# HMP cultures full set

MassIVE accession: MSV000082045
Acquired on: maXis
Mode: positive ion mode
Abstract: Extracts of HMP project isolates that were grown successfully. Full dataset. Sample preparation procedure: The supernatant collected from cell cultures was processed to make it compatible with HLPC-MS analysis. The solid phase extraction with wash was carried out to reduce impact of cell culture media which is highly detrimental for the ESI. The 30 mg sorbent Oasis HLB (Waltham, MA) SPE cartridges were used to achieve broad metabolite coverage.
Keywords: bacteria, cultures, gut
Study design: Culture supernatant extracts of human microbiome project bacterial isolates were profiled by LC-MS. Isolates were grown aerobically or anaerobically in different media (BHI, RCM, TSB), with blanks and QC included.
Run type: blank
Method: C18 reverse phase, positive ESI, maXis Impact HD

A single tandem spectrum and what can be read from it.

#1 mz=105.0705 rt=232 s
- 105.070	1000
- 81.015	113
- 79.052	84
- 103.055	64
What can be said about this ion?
Ion formula C8H9+; adduct and structure open. This scan alone may not settle the call.
